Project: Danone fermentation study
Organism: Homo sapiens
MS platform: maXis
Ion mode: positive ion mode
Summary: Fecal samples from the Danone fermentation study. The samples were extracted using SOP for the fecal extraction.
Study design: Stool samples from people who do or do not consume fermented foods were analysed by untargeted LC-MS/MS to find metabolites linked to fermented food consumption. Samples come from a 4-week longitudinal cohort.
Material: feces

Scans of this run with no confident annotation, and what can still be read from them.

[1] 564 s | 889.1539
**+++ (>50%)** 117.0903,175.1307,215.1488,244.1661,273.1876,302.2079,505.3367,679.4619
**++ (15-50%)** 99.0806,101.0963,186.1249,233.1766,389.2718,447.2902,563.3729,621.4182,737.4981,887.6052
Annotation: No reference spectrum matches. No formula scored well. By mass alone: 101.0963 C6H13O+, 99.0806 C6H11O+.

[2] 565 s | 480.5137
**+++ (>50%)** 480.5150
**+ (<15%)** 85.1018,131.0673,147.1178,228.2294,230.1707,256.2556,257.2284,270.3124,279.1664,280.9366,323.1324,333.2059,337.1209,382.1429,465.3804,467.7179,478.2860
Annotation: Best ion formula, uncertain: C32H66NO+. This scan alone may not settle the call.

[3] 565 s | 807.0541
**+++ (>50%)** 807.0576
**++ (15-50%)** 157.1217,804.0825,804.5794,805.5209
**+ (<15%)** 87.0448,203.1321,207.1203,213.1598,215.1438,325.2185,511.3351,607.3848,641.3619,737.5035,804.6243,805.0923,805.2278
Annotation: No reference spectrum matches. No formula scored well. By mass alone: 157.1217 C9H17O2+.

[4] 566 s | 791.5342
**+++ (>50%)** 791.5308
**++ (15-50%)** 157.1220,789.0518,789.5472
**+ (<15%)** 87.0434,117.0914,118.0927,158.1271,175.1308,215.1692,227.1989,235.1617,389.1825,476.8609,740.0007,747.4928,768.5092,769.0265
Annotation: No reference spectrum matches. No formula scored well. By mass alone: 157.1220 C9H17O2+, 87.0434 C4H7O2+.

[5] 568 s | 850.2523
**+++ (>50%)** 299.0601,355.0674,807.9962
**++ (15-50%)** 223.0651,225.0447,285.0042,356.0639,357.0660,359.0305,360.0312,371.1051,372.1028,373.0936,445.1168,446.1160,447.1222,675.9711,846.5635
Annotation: Likely siloxane background ion. This scan alone may not settle the call.

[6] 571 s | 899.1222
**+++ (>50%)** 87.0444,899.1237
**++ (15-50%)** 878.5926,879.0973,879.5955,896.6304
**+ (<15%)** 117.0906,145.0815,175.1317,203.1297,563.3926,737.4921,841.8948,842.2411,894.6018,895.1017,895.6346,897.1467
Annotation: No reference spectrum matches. No formula scored well. By mass alone: 117.0906 C6H13O2+, 87.0444 C4H7O2+.

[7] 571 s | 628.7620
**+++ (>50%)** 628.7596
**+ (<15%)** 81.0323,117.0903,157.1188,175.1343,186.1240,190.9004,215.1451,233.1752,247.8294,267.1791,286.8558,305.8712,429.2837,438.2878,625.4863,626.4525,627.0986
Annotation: Likely inorganic or metal-containing ion. This scan alone may not settle the call.

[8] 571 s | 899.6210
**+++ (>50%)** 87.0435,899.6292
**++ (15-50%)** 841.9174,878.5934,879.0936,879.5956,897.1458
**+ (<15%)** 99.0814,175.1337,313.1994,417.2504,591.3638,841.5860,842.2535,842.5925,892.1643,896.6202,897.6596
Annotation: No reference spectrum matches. No formula scored well. By mass alone: 87.0435 C4H7O2+.

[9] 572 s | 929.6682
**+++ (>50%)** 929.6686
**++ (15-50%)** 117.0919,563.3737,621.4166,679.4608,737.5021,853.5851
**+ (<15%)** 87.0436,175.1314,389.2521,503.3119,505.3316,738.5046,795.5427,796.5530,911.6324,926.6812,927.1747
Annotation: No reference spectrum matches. No formula scored well. By mass alone: 87.0436 C4H7O2+.

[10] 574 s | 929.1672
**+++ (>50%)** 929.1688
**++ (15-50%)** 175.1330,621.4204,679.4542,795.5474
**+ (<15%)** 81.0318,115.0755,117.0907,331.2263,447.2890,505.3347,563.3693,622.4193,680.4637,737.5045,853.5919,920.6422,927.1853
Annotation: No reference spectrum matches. No formula scored well. By mass alone: 117.0907 C6H13O2+, 115.0755 C6H11O2+.

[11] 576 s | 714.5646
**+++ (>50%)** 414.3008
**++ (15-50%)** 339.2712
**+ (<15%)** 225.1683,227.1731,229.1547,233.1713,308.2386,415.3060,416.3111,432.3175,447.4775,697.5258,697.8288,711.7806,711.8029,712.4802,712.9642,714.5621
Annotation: C44H76NO6+; most likely C44H75NO6 as [M+H]+. No structure assigned. Likely class: Steroids and steroid derivatives.
Peaks: 714.5621 = precursor; 414.3008 = C26H40NO3+

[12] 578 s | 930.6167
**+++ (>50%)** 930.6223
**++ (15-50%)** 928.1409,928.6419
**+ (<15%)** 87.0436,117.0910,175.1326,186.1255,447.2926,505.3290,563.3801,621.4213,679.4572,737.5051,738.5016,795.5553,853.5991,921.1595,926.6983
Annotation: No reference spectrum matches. No formula scored well. By mass alone: 117.0910 C6H13O2+, 87.0436 C4H7O2+.

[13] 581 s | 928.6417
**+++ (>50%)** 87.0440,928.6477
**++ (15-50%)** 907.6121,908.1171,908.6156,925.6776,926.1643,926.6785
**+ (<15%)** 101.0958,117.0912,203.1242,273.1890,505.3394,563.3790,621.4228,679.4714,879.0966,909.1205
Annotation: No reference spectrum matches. No formula scored well. By mass alone: 117.0912 C6H13O2+, 101.0958 C6H13O+, 87.0440 C4H7O2+.

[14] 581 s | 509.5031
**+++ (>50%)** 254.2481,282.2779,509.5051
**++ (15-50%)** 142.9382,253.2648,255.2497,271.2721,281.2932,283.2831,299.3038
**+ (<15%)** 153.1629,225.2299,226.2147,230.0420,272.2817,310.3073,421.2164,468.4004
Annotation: [M+H]+ of C32H64N2O2; a weak lead is N-[2-(tetradecanoylamino)ethyl]hexadecanamide, CCCCCCCCCCCCCCCC(=O)NCCNC(=O)CCCCCCCCCCCCC or something close to it. This scan alone may not settle the call.
Peaks: 509.5051 = precursor; 282.2779 = C18H36NO+; 254.2481 = C16H32NO+; 153.1629 = C11H21+
Chance of each structure for C32H64N2O2 [M+H]+: N-[2-(tetradecanoylamino)ethyl]hexadecanamide, CCCCCCCCCCCCCCCC(=O)NCCNC(=O)CCCCCCCCCCCCC: 0.62; something else: 0.38

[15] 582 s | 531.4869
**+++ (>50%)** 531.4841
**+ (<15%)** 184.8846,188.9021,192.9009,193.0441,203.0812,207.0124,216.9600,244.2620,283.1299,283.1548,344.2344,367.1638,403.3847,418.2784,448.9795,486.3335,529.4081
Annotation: Best ion formula, uncertain: C32H64N2NaO2+. Another ion of the same compound would help confirm this.

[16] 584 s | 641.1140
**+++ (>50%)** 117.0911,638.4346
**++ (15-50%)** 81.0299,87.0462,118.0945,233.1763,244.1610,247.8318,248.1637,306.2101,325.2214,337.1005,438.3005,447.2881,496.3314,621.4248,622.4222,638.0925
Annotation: Best ion formula, uncertain: C30H25O16+. This scan alone may not settle the call. Much of the strong signal is not assigned to this ion.

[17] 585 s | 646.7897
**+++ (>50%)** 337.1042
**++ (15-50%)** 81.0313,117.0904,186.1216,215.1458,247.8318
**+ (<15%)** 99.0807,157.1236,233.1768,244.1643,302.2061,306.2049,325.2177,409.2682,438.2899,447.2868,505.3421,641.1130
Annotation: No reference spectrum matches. No formula scored well. By mass alone: 117.0904 C6H13O2+, 99.0807 C6H11O+.

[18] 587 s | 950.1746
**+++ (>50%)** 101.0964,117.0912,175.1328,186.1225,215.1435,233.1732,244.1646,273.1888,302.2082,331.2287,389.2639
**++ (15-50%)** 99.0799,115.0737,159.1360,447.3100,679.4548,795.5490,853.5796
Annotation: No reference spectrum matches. No formula scored well. By mass alone: 117.0912 C6H13O2+, 101.0964 C6H13O+, 99.0799 C6H11O+.

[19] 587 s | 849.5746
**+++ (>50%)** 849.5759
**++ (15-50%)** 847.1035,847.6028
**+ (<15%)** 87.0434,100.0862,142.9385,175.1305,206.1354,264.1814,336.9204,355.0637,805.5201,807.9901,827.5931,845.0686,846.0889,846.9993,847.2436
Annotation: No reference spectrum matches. No formula scored well. By mass alone: 100.0862 C4H10N3+, 87.0434 C4H7O2+.

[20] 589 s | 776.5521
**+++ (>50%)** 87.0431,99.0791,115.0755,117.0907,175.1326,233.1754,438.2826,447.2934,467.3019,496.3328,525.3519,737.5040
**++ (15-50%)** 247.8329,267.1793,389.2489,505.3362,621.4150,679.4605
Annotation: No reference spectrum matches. No formula scored well. By mass alone: 117.0907 C6H13O2+, 115.0755 C6H11O2+.

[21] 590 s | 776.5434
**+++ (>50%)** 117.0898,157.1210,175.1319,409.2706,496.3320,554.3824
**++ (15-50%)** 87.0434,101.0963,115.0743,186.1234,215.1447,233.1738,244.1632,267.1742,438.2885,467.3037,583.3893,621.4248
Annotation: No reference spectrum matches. No formula scored well. By mass alone: 101.0963 C6H13O+, 87.0434 C4H7O2+.

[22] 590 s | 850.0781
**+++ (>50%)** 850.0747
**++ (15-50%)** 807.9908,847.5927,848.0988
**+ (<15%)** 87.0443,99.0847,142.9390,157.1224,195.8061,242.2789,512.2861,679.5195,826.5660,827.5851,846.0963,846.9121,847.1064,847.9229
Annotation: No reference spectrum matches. No formula scored well. By mass alone: 157.1224 C9H17O2+, 87.0443 C4H7O2+.

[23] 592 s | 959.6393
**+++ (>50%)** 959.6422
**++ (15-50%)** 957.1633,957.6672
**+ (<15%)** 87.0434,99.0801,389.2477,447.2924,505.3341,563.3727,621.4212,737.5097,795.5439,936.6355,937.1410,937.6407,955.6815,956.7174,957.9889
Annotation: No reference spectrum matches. No formula scored well. By mass alone: 99.0801 C6H11O+, 87.0434 C4H7O2+.

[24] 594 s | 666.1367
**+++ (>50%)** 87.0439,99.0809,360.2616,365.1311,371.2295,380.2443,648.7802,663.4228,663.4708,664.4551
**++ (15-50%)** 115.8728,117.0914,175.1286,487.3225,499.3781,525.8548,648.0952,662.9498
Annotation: Likely inorganic or metal-containing ion. This scan alone may not settle the call.

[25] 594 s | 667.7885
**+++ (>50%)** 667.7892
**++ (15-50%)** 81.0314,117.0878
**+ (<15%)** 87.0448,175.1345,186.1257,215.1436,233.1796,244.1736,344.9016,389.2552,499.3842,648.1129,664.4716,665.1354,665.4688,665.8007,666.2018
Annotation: Likely inorganic or metal-containing ion. This scan alone may not settle the call.
